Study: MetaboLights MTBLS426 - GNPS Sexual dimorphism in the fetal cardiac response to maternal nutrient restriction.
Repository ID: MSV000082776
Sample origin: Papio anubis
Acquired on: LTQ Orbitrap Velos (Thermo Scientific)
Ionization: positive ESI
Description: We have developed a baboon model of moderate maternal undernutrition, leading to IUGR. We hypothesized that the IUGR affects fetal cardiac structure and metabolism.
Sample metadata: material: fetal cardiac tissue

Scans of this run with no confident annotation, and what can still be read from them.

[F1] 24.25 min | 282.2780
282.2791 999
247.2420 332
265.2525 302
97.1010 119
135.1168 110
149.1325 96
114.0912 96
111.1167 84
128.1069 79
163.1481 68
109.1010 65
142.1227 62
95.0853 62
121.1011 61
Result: A weak lead: FA 18:1 amide, C18H35NO, [M+H]+.
Assigned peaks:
  282.2791: precursor
  265.2525: C18H33O+ (loss of NH3)
  247.2420: C18H31+ (loss of H2O + NH3)
  149.1325: C11H17+ (loss of C7H19NO)
  142.1227: C8H16NO+ (loss of C10H20)
  135.1168: C10H15+ (loss of C8H21NO)
  128.1069: C7H14NO+ (loss of C11H22)
  121.1011: C9H13+ (loss of C9H23NO)
  114.0912: C6H12NO+ (loss of C12H24)
  111.1167: C8H15+ (loss of C10H21NO)
  109.1010: C8H13+ (loss of C10H23NO)
  97.1010: C7H13+ (loss of C11H23NO)
  95.0853: C7H11+ (loss of C11H25NO)

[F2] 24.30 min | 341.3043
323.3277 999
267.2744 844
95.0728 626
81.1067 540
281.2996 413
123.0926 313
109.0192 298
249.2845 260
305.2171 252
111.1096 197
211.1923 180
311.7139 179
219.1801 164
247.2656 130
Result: No confident formula. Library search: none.

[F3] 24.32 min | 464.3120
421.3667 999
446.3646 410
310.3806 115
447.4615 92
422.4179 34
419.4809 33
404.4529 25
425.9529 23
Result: The ion is C23H47NO6P+. A better scan would help confirm this. Much of the strong signal is not assigned to this ion.

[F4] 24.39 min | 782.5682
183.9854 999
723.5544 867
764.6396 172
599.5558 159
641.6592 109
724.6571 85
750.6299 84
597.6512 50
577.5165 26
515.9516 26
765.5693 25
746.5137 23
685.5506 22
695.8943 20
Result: Best ion formula, uncertain: C44H81NO8P+. Much of the strong signal is not assigned to this ion.

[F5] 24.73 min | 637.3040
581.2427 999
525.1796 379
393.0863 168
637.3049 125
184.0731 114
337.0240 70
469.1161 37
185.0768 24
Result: Precursor loses C4H8 to 581.2427. Formula candidates: C29H49O15+, score 0.82. Top candidate: [M+H]+ of C29H48O15. Under C29H49O15+: main product ions: 581.2427 C25H41O15+, 525.1796 C21H33O15+, 393.0863 C11H21O15+, 337.0240 C7H13O15+. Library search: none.

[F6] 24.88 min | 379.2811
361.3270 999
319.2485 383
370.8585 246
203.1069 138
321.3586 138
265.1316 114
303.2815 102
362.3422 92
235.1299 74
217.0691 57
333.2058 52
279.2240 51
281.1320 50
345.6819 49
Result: The ion is C21H40NaO4+. Another ion of the same compound would help confirm this. Much of the strong signal is not assigned to this ion.

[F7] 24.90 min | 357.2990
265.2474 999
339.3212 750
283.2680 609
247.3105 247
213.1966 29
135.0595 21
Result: Best ion formula, uncertain: C21H41O4+. Another ion of the same compound would help confirm this. Much of the strong signal is not assigned to this ion.

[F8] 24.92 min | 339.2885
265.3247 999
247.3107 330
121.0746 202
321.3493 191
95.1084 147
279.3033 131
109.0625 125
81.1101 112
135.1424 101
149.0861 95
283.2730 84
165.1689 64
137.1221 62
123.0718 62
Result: The ion is C21H39O3+. A better scan would help confirm this. Much of the strong signal is not assigned to this ion.

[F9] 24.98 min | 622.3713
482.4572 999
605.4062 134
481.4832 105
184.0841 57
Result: The ion is C30H57NO10P+. A better scan would help confirm this. Much of the strong signal is not assigned to this ion.

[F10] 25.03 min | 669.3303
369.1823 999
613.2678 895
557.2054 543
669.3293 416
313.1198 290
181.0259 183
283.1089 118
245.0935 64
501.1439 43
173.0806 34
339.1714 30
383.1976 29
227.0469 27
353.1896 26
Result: Precursor loses C4H8 to 613.2678. Formula candidates: C34H55O9P2+, score 0.15; C41H46N2NaO5+, score 0.11. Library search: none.

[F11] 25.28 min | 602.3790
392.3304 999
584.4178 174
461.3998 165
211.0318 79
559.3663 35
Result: Likely the lipid PE 26:3 (C31H56NO8P, [M+H]+). A better scan would help confirm this.
Assigned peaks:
  461.3998: C30H53O3+ (loss of CH4NO5P)

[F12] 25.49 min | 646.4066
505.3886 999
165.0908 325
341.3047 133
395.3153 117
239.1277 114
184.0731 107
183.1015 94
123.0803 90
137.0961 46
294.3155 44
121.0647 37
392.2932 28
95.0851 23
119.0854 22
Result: Best ion formula, uncertain: C33H61NO9P+.
Assigned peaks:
  505.3886: C31H53O5+ (loss of C2H8NO4P)
  395.3153: C24H43O4+
  341.3047: C21H41O3+
  294.3155: C20H40N+
  239.1277: C13H19O4+
  184.0731: C5H15NO4P+
  183.1015: C10H15O3+
  165.0908: C10H13O2+
  137.0961: C9H13O+
  123.0803: C8H11O+

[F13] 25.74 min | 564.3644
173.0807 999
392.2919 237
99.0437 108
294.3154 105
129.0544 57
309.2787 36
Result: Best ion formula, uncertain: C28H55NO8P+.
Assigned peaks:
  392.2919: C20H43NO4P+ (loss of C8H12O4)
  294.3154: C20H40N+
  173.0807: C8H13O4+
  129.0544: C6H9O3+
  99.0437: C5H7O2+

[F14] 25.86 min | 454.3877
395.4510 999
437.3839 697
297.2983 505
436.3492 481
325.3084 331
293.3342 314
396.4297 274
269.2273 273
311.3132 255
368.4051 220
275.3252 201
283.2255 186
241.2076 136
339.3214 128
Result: Best ion formula, uncertain: C27H52NO4+. Much of the strong signal is not assigned to this ion.

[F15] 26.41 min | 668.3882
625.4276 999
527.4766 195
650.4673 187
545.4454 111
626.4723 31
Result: Best ion formula, uncertain: C33H60NNaO9P+. Another ion of the same compound would help confirm this. Much of the strong signal is not assigned to this ion.

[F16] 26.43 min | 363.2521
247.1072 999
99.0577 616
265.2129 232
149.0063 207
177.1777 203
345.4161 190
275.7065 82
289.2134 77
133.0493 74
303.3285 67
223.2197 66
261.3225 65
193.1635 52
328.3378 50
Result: Best ion formula, uncertain: C22H35O4+. A better scan would help confirm this. Much of the strong signal is not assigned to this ion.

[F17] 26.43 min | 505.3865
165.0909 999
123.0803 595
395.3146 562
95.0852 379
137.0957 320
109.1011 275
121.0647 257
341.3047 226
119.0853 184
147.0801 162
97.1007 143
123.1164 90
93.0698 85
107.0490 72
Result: Best ion formula, uncertain: C31H53O5+.
Assigned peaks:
  395.3146: C24H43O4+ (loss of C7H10O)
  341.3047: C21H41O3+ (loss of C10H12O2)
  165.0909: C10H13O2+
  147.0801: C10H11O+
  137.0957: C9H13O+
  123.1164: C9H15+
  123.0803: C8H11O+
  121.0647: C8H9O+
  119.0853: C9H11+
  109.1011: C8H13+
  107.0490: C7H7O+
  97.1007: C7H13+
  95.0852: C7H11+
  93.0698: C7H9+

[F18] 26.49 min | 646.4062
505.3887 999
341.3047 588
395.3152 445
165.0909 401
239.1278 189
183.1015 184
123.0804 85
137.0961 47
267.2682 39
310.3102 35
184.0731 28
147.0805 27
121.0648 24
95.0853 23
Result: Best ion formula, uncertain: C33H61NO9P+.
Assigned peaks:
  505.3887: C31H53O5+ (loss of C2H8NO4P)
  395.3152: C24H43O4+
  341.3047: C21H41O3+
  239.1278: C13H19O4+
  183.1015: C10H15O3+
  165.0909: C10H13O2+
  137.0961: C9H13O+
  123.0804: C8H11O+

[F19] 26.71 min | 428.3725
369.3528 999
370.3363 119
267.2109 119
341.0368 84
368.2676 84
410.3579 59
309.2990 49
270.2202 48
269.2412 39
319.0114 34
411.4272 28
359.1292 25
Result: Best ion formula, uncertain: C25H50NO4+. Much of the strong signal is not assigned to this ion.

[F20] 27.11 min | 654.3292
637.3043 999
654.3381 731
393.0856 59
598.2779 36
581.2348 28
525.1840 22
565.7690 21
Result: Precursor loses NH3 to 637.3043. Formula candidates: C30H56NO10S2+, score 0.18; C36H49ClN3O6+, score 0.11; C37H49KN3O5+, score 0.10. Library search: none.

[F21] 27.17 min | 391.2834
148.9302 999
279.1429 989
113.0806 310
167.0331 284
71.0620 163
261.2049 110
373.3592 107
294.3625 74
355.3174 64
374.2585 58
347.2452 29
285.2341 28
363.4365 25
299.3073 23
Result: Best ion formula, uncertain: C24H39O4+. Much of the strong signal is not assigned to this ion.

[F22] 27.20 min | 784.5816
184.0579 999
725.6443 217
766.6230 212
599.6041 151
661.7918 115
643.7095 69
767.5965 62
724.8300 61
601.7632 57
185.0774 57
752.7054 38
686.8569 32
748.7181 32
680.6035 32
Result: Best ion formula, uncertain: C44H83NO8P+.

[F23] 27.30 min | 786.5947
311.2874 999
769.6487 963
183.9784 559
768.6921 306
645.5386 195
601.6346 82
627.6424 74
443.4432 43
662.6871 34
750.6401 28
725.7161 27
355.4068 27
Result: Best ion formula, uncertain: C44H85NO8P+. A better scan would help confirm this.
Assigned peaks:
  645.5386: C41H74O3P+ (loss of C3H11NO5)
  443.4432: C28H59O3+

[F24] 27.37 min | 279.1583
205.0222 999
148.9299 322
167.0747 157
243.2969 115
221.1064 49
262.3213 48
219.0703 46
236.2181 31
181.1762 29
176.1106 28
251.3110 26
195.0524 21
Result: The ion is C16H23O4+. A better scan would help confirm this. Much of the strong signal is not assigned to this ion.

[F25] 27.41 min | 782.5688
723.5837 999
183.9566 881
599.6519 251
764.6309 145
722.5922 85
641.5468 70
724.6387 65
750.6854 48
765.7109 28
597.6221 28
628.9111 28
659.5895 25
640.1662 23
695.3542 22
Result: Best ion formula, uncertain: C44H81NO8P+.

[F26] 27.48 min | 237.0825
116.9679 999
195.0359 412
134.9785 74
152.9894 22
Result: Probably not a sample metabolite as such: calcium adduct ion, CaC8H21O3S+.

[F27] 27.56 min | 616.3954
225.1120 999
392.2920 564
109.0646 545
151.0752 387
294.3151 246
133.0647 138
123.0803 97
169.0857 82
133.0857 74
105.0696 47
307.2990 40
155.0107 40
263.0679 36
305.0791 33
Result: Best ion formula, uncertain: C32H59NO8P+.
Assigned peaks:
  392.2920: C20H43NO4P+
  307.2990: C21H39O+
  294.3151: C20H40N+
  225.1120: C12H17O4+
  169.0857: C9H13O3+
  155.0107: C3H8O5P+
  151.0752: C9H11O2+
  133.0647: C9H9O+
  123.0803: C8H11O+
  109.0646: C7H9O+
  105.0696: C8H9+

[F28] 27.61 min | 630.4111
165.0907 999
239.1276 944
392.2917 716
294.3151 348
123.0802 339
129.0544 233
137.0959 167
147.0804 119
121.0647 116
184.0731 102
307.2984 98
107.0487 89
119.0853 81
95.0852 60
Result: Formula candidates: C33H61NO8P+, score 0.78. Top candidate: [M+H]+ of C33H60NO8P. Under C33H61NO8P+: assigned ions: 392.2917 C20H43NO4P+, 307.2984 C21H39O+, 294.3151 C20H40N+, 239.1276 C13H19O4+, 184.0731 C5H15NO4P+, 165.0907 C10H13O2+, 147.0804 C10H11O+, 137.0959 C9H13O+, 129.0544 C6H9O3+, 123.0802 C8H11O+, 121.0647 C8H9O+, 119.0853 C9H11+, 107.0487 C7H7O+, 95.0852 C7H11+. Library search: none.

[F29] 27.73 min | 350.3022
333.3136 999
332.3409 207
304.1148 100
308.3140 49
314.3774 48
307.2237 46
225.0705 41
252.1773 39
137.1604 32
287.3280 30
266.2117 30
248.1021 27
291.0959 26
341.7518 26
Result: Best ion formula, uncertain: C20H41NNaO2+. Another ion of the same compound would help confirm this. Much of the strong signal is not assigned to this ion.
